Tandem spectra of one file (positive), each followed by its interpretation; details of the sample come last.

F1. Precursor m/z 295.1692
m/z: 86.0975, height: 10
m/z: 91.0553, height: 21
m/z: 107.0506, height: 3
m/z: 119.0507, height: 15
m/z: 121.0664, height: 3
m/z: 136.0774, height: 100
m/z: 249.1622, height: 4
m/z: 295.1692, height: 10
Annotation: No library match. Formula candidates: C15H24ClN4+, score 0.48. Small ions: 91.0553 C7H7+, 86.0975 C5H12N+. RT 3.5 min.

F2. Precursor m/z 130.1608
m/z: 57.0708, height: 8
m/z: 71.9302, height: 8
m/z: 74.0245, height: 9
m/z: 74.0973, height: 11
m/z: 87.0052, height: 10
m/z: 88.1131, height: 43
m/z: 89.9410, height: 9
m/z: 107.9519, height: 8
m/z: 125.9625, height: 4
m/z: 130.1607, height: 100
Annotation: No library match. Formula: undetermined. Neutral losses: C3H6 to 88.1131, C4H8 to 74.0973. Small ions: 88.1131 C5H14N+, 74.0973 C4H12N+, 57.0708 C4H9+. RT 3.5 min.

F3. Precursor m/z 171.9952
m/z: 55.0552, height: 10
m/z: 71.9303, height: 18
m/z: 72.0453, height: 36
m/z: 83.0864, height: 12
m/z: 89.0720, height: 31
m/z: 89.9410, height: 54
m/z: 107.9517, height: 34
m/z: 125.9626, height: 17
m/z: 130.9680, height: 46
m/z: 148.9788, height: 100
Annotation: Likely inorganic or metal-containing ion. RT 3.5 min.

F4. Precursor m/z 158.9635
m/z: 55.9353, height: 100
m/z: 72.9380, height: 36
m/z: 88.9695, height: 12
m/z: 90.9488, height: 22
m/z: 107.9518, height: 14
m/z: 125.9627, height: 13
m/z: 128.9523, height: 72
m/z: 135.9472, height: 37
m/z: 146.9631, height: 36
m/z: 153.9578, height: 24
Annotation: Likely inorganic or metal-containing ion. RT 3.5 min.

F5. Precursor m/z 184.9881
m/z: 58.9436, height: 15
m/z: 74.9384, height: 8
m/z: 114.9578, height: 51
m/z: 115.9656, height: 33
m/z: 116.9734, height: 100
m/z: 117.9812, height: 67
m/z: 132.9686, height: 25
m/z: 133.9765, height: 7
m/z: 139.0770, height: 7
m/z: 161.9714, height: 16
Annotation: Likely inorganic or metal-containing ion. RT 3.5 min.

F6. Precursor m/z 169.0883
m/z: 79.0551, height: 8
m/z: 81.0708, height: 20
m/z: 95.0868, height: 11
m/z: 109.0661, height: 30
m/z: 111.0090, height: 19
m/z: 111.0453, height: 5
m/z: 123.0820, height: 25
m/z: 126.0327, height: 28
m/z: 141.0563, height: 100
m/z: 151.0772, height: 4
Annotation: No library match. Formula: undetermined. Neutral losses: C2H4 to 141.0563, CH2O2 to 123.0820, C2H4O2 to 109.0661, C2H2O3 to 95.0868. Small ions: 111.0090 C5H3O3+, 109.0661 C7H9O+, 95.0868 C7H11+, 81.0708 C6H9+, 79.0551 C6H7+. RT 3.5 min.

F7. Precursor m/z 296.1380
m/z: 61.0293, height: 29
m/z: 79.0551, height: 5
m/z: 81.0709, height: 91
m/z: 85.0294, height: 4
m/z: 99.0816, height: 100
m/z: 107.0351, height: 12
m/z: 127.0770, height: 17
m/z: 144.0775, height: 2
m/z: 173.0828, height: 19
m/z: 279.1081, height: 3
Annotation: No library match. Formula candidates: C17H18N3O2+, score 0.55. Top candidate: [M+H]+ of C17H17N3O2. If C17H18N3O2+: fragments: 99.0816 C6H11O+, 85.0294 C4H5O2+, 81.0709 C6H9+, 79.0551 C6H7+, 61.0293 C2H5O2+. RT 3.5 min.

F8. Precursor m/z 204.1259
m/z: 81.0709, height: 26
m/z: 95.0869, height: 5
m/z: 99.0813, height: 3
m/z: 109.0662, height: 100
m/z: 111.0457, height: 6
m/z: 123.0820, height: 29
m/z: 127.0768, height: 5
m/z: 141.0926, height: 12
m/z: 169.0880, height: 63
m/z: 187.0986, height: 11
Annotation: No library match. Formula: undetermined. Neutral losses: NH3 to 187.0986, H2O + NH3 to 169.0880. Small ions: 95.0869 C7H11+, 81.0709 C6H9+. RT 3.5 min.

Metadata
Sample origin: Mus musculus
Mass spectrometer: Q Exactive
Dataset: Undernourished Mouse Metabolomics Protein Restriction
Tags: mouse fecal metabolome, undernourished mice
